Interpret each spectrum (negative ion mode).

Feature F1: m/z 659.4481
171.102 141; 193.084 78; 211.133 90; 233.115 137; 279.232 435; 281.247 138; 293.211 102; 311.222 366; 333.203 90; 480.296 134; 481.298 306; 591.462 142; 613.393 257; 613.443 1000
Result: Formula candidates: C34H63N2O10- (94% of fragment height). Neutral losses: CH2O2 to 613.443. Elutes at 3.2 min. Energy setting: 35.

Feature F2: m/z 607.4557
171.101 69 [C9H15O3-]; 197.117 49 [C11H17O3-]; 201.112 44 [C10H17O4-]; 209.118 49 [C12H17O3-]; 253.215 41 [C16H29O2-]; 279.231 67 [C18H31O2-]; 281.246 748 [C18H33O2-]; 295.262 93 [C19H35O2-]; 307.189 121 [C18H27O4-]; 325.200 416 [C18H29O5-]; 327.215 62 [C18H31O5-]; 343.210 360 [C18H31O6-]; 345.225 97 [C18H33O6-]; 607.455 1000 [C36H63O7- precursor]
Result: Tentative composition C36H63O7-. Confidence 0.58. Elutes at 3.2 min. Energy setting: 35.

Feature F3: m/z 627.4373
171.102 155 [C9H15O3-]; 197.117 81 [C11H17O3-]; 211.133 87 [C12H19O3-]; 279.232 522 [C18H31O2-]; 281.247 123 [C18H33O2-]; 293.211 108 [C18H29O3-]; 295.263 82 [C19H35O2-]; 309.206 100 [C18H29O4-]; 311.221 900 [C18H31O4-]; 345.227 487 [C18H33O6-]; 591.460 1000 [C36H63O6- (loss of HCl)]
Result: Tentative composition C36H64ClO6-. This ion alone may not settle the call. Confidence 0.55. Elutes at 3.2 min. Energy setting: 35.

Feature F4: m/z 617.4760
167.107 83 [C10H15O2-]; 279.232 234 [C18H31O2-]; 281.247 326 [C18H33O2-]; 293.211 115 [C18H29O3-]; 305.247 317 [C20H33O2-]; 311.221 660 [C18H31O4-]; 317.211 116 [C20H29O3-]; 335.221 308 [C20H31O4-]; 337.237 219 [C20H33O4-]; 480.296 87; 481.297 246; 571.349 142; 571.435 85 [C36H59O5- (loss of C2H6O)]; 617.477 1000 [C38H65O6- precursor]
Result: Likely formula C36H62O4 ([M+CH3COO]-, ion C38H65O6-). This ion alone may not settle the call. Confidence 0.85. Elutes at 3.2 min. Energy setting: 35.

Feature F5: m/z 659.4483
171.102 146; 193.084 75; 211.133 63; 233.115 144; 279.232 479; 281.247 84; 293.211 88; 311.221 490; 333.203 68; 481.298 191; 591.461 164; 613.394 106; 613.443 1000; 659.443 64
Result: Formula candidates: C34H63N2O10- (93% of fragment height). Neutral losses: CH2O2 to 613.443. Elutes at 3.2 min. Energy setting: 35.

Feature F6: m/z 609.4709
171.102 76 [C9H15O3-]; 197.117 56 [C11H17O3-]; 201.112 60 [C10H17O4-]; 209.117 70 [C12H17O3-]; 281.247 403 [C18H33O2-]; 291.195 129 [C18H27O3-]; 309.206 96 [C18H29O4-]; 327.216 1000 [C18H31O5-]; 345.227 272 [C18H33O6-]; 609.471 592 [C36H65O7- precursor]
Result: Tentative composition C36H65O7-. Confidence 0.81. Elutes at 3.2 min. Energy setting: 35.

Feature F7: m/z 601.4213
171.102 106 [C9H15O3-]; 211.133 57 [C12H19O3-]; 253.216 498 [C16H29O2-]; 275.201 44 [C18H27O2-]; 285.206 49 [C16H29O4-]; 293.210 83 [C18H29O3-]; 311.221 832 [C18H31O4-]; 345.227 58 [C18H33O6-]; 565.445 1000 [C34H61O6- (loss of HCl)]
Result: Tentative composition C34H62ClO6-. Confidence 0.54. Elutes at 3.1 min. Energy setting: 35.

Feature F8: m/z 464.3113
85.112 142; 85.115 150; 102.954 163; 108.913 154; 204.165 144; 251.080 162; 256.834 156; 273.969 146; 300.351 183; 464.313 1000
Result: Tentative composition C23H47NO6P-. A better scan would help confirm this. Elutes at 3.2 min. Energy setting: 35.

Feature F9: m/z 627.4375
171.102 155 [C9H15O3-]; 211.133 79 [C12H19O3-]; 279.232 542 [C18H31O2-]; 281.247 63 [C18H33O2-]; 293.211 97 [C18H29O3-]; 295.263 49 [C19H35O2-]; 309.206 60 [C18H29O4-]; 311.221 926 [C18H31O4-]; 329.232 55 [C18H33O5-]; 345.227 277 [C18H33O6-]; 591.460 1000 [C36H63O6- (loss of HCl)]
Result: Tentative composition C36H64ClO6-. This ion alone may not settle the call. Confidence 0.74. Elutes at 3.2 min. Energy setting: 35.

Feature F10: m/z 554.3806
78.958 65 [O3P-]; 168.043 56 [C4H11NO4P-]; 197.899 53; 215.098 48; 215.990 47 [C3H7NO8P-]; 241.216 162 [C15H29O2-]; 242.219 61; 293.212 47 [C18H29O3-]; 311.221 212; 312.225 241; 339.921 50; 387.222 51; 471.199 49; 494.360 1000 [C25H53NO6P- (loss of C2H4O2)]
Result: Tentatively the lipid LPC O-18:0 (C26H56NO6P, [M+HCOO]-). A better scan would help confirm this. Confidence 0.57. Elutes at 3.1 min. Energy setting: 35.

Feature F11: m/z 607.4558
171.101 106 [C9H15O3-]; 195.101 42 [C11H15O3-]; 201.112 94 [C10H17O4-]; 209.117 51 [C12H17O3-]; 211.132 86 [C12H19O3-]; 279.231 91 [C18H31O2-]; 281.247 490 [C18H33O2-]; 295.226 38 [C18H31O3-]; 307.189 86 [C18H27O4-]; 325.200 386 [C18H29O5-]; 327.215 138 [C18H31O5-]; 343.210 213 [C18H31O6-]; 345.226 110 [C18H33O6-]; 607.456 1000 [C36H63O7- precursor]
Result: Tentative composition C36H63O7-. Confidence 0.58. Elutes at 3.1 min. Energy setting: 35.

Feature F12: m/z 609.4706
171.102 119 [C9H15O3-]; 197.117 128 [C11H17O3-]; 201.112 111 [C10H17O4-]; 209.117 148 [C12H17O3-]; 210.121 83; 281.247 338 [C18H33O2-]; 282.251 354; 291.195 98 [C18H27O3-]; 292.198 76; 309.206 114 [C18H29O4-]; 327.216 1000 [C18H31O5-]; 328.220 945; 345.227 147 [C18H33O6-]; 346.231 209
Result: Likely formula C36H66O7 ([M-H]-, ion C36H65O7-). A better scan would help confirm this. Confidence 0.75. Elutes at 3.2 min. Energy setting: 35.

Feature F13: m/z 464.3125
67.880 46; 68.911 40; 70.954 45; 78.959 128 [O3P-]; 94.947 42; 121.147 54; 140.011 50 [C2H7NO4P-]; 191.886 48; 196.037 227 [C5H11NO5P-]; 262.080 48; 297.314 42 [C20H41O-]; 362.905 43; 449.887 49; 464.313 1000 [C23H47NO6P- precursor]
Result: Tentatively the lipid LPE O-18:1 (C23H48NO6P, [M-H]-). A better scan would help confirm this. Confidence 0.58. Elutes at 3.1 min. Energy setting: 35.

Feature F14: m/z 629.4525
171.102 96 [C9H15O3-]; 211.133 59 [C12H19O3-]; 279.232 95 [C18H31O2-]; 281.247 572 [C18H33O2-]; 293.211 170 [C18H29O3-]; 311.221 770 [C18H31O4-]; 329.232 89 [C18H33O5-]; 591.460 188; 593.476 1000 [C36H65O6- (loss of HCl)]
Result: Tentative composition C36H66ClO6-. Confidence 0.64. Elutes at 3.2 min. Energy setting: 35.

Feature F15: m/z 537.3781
74.069 101; 94.905 119; 255.159 787 [C14H23O4-]; 281.247 1000 [C18H33O2-]; 405.654 91; 491.194 134
Result: Tentative composition C31H53O7-. Confidence 0.65. Elutes at 3.2 min. Energy setting: 35.

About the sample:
Species: Homo sapiens
Acquired on: Obitrap ID-X Tribrid
Study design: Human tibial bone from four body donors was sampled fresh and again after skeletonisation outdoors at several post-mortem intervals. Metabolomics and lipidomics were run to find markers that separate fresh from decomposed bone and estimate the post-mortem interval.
This injection: decomposition stage: Skeletonised; time: 872 days post-mortem; material: tibial bone; method: HILIC, negative ESI, metabolomics; clinical group: deceased body donor
Study: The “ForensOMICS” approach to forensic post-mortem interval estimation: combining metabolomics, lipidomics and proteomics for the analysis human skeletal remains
